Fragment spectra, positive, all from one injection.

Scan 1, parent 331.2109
Tall:
95.0843 [C7H11+],151.1465 [C11H19+]
Medium:
81.0689 [C6H9+],109.1008 [C8H13+]
Short:
83.0830,96.0885,99.0781,107.0857 [C8H11+],127.1106,133.1006 [C10H13+],135.1163 [C10H15+],149.1315,151.1112 [C10H15O+],152.1509,169.1563,191.1791 [C14H23+],209.1911,211.1707,271.1892 [C15H27O4+ loss of C2H4O2]
Assignment: Best ion formula, uncertain: C17H31O6+. RT 4.3 min.

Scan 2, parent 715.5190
Tall:
117.0897 [C6H13O2+],175.1313 [C9H19O3+]
Medium:
87.0419,115.0746 [C6H11O2+],133.0814,171.1405,233.1714,297.1860
Short:
89.0597 [C4H9O2+],91.0546 [C7H7+],99.0800 [C6H11O+],109.1013 [C8H13+],117.0689 [C9H9+],118.0952,121.1024,155.0768,176.1335,199.1325 [C11H19O3+],291.2134,298.1921,357.2096 [C15H33O9+],359.2237,360.2592,371.1662,371.2392 [C20H35O6+],405.1725,417.2148,657.3691
Assignment: [M+H]+ of C36H74O13; best candidate, uncertain: PPG (12), CC(O)COC(C)COC(C)COC(C)COC(C)COC(C)COC(C)COC(C)COC(C)COC(C)COC(C)COC(C)CO. RT 4.2 min.
Structure candidates for C36H74O13 [M+H]+, most likely first: PPG (12), CC(O)COC(C)COC(C)COC(C)COC(C)COC(C)COC(C)COC(C)COC(C)COC(C)COC(C)COC(C)CO (0.63) | none of these (0.37)

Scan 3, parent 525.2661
Tall:
525.2659 [precursor]
Medium:
465.2451 [C25H37O8+ loss of H5NaO2],523.2860
Short:
79.0531 [C6H7+],81.0692 [C6H9+],89.0586 [C4H9O2+],91.0539 [C7H7+],93.0711,95.0844 [C7H11+],107.0839 [C8H11+],109.1007 [C8H13+],119.0833,121.0993,133.0870,133.0977,147.1143,149.1316 [C11H17+],161.1307 [C12H17+],199.1673 [C12H23O2+],203.1789 [C15H23+],345.2046,403.2484,405.2232,406.2272,463.2660,466.2473,476.1765,522.2692
Assignment: Best ion formula, uncertain: C25H42NaO10+. This ion alone may not settle the call. RT 4.5 min.

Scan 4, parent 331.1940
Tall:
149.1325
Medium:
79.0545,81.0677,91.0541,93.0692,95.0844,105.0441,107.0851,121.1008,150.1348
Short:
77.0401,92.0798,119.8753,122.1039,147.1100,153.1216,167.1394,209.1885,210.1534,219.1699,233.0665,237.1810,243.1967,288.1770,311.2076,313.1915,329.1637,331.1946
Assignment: Fragments with one fitting formula: 121.1008 C9H13+, 107.0851 C8H11+, 105.0441 C6H5N2+, 95.0844 C7H11+, 93.0692 C7H9+, 91.0541 C7H7+. Commonly read as 91.0541 (benzyl or tropylium), though other structures fit. Formula: undetermined. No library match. RT 4.1 min.

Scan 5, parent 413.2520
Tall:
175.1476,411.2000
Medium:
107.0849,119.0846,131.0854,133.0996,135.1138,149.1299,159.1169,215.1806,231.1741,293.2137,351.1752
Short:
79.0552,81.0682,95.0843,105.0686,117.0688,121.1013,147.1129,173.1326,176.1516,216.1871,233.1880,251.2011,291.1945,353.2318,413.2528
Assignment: Neutral losses: C6H12O6 to 233.1880. Fragments with one fitting formula: 119.0846 C9H11+, 117.0688 C9H9+, 107.0849 C8H11+. Formula: undetermined. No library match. RT 4.1 min.

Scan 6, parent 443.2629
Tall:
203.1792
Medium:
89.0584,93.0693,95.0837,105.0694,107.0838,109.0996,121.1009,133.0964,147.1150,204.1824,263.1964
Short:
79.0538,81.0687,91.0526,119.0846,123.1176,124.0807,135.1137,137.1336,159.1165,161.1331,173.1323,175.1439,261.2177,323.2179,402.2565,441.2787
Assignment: The ion is C23H39O8+. This scan alone may not settle the call. RT 4.5 min.

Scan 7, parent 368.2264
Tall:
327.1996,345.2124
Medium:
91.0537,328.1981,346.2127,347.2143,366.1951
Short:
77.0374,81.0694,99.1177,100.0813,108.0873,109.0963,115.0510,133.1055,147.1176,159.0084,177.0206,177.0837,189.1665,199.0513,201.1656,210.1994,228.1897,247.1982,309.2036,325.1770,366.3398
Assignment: Fragments with one fitting formula: 91.0537 C7H7+, 81.0694 C6H9+. Commonly read as 91.0537 (benzyl or tropylium), though other structures fit. Formula: undetermined. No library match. RT 4.2 min.

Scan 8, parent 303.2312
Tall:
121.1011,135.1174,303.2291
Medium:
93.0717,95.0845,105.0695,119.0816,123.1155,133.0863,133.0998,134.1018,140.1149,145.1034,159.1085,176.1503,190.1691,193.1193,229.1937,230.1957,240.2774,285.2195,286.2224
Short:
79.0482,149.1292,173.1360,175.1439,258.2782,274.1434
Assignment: The ion is C20H31O2+. RT 4.6 min.

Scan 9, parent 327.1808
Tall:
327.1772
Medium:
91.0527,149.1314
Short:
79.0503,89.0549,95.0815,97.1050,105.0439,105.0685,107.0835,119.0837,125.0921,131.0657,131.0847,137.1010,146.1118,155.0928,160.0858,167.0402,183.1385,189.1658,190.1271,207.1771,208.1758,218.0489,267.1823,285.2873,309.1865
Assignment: Fragments with one fitting formula: 160.0858 C9H10N3+, 149.1314 C11H17+, 131.0847 C10H11+, 105.0439 C6H5N2+. Formula: undetermined. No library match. RT 4.2 min.

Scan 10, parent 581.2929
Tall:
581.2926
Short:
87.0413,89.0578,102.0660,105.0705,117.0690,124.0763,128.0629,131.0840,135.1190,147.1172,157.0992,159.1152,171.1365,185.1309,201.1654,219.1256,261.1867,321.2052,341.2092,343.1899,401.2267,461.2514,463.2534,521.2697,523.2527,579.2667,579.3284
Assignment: Best ion formula, uncertain: C28H46NaO11+. This scan alone may not settle the call. RT 4.2 min.

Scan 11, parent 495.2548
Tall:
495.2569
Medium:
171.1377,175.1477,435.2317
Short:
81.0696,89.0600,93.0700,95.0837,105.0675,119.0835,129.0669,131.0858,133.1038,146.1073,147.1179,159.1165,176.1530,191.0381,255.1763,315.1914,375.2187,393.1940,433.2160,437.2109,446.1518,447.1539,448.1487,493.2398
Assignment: Neutral losses: C2H4O2 to 435.2317. Fragments with one fitting formula: 81.0696 C6H9+. Formula: undetermined. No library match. RT 4.1 min.

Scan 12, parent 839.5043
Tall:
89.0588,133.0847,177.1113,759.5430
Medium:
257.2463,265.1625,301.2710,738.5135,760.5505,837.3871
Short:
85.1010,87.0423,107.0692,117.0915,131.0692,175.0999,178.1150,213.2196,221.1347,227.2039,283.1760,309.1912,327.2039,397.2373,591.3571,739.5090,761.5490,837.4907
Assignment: Neutral losses: SO3 to 759.5430. Fragments with one fitting formula: 133.0847 C6H13O3+, 131.0692 C6H11O3+, 107.0692 C4H11O3+, 89.0588 C4H9O2+, 85.1010 C6H13+. Commonly read as 133.0847 (polyethylene glycol unit), 89.0588 (polyethylene glycol unit), though other structures fit. Formula: undetermined. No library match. RT 4.5 min.

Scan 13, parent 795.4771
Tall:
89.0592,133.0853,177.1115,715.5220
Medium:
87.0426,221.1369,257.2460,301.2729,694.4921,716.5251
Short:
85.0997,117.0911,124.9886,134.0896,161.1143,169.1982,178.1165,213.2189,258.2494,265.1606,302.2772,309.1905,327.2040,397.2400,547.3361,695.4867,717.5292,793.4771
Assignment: Fragments with one fitting formula: 133.0853 C6H13O3+, 89.0592 C4H9O2+. Commonly read as 133.0853 (polyethylene glycol unit), 89.0592 (polyethylene glycol unit), though other structures fit. Formula: undetermined. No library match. RT 4.5 min.

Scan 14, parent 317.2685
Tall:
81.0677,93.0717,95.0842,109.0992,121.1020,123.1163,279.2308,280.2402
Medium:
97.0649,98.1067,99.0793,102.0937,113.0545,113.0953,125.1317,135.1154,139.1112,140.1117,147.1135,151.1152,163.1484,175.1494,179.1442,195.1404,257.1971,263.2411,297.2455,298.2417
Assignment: The ion is C18H37O4+. RT 4.2 min.

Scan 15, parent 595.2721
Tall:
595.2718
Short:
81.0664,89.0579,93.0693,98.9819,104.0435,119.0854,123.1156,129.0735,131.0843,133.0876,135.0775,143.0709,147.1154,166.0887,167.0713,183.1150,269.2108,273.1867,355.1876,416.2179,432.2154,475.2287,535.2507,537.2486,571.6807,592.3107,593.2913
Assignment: Best ion formula, uncertain: C28H44NaO12+. This scan alone may not settle the call. RT 4.2 min.

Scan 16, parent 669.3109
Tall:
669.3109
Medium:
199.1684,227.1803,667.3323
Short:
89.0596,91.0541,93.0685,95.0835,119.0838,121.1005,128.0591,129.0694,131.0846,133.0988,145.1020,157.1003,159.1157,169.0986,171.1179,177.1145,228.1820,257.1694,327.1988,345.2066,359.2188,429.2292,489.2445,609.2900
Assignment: Neutral losses: C6H12O6 to 489.2445. Fragments with one fitting formula: 159.1157 C12H15+, 157.1003 C12H13+, 131.0846 C10H11+, 129.0694 C10H9+, 121.1005 C9H13+, 91.0541 C7H7+, 89.0596 C4H9O2+. Commonly read as 91.0541 (benzyl or tropylium), 89.0596 (polyethylene glycol unit), though other structures fit. Formula: undetermined. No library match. RT 4.5 min.

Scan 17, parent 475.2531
Tall:
175.1478 [C13H19+]
Medium:
119.0851 [C9H11+]
Short:
81.0681,91.0532 [C7H7+],95.0853 [C7H11+],105.0688 [C8H9+],107.0852,133.1007 [C10H13+],147.1159,176.1512,193.1603,235.1662,405.1631,423.1734,428.1759
Assignment: Best ion formula, uncertain: C23H39O10+. This ion alone may not settle the call. RT 4.1 min.

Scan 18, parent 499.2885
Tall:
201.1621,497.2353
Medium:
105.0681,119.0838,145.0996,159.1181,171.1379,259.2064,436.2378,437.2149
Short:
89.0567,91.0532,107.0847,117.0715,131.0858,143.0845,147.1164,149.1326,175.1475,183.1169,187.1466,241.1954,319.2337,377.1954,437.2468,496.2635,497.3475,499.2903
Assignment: Best ion formula, uncertain: C26H43O9+. This scan alone may not settle the call. RT 4.2 min.

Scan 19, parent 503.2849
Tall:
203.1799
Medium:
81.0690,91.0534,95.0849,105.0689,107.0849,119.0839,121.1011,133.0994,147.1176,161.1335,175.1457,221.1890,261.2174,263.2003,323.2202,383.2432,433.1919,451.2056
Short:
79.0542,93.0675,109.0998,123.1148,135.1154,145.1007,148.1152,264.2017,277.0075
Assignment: Neutral losses: C6H12O6 to 323.2202. Fragments with one fitting formula: 145.1007 C11H13+, 107.0849 C8H11+, 105.0689 C8H9+, 95.0849 C7H11+, 91.0534 C7H7+, 81.0690 C6H9+. Commonly read as 91.0534 (benzyl or tropylium), though other structures fit. Formula: undetermined. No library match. RT 4.5 min.

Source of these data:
Species: Homo sapiens
Mass spectrometer: maXis
Study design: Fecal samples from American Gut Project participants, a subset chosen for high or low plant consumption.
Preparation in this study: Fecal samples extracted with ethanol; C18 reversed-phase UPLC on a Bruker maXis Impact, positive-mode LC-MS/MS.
Run details: material: feces; method: C18 RP-UPLC, Bruker maXis Impact, positive mode; extract: ethanol
Dataset: AGP high/low plant consumption subset
Tags: fecal, human
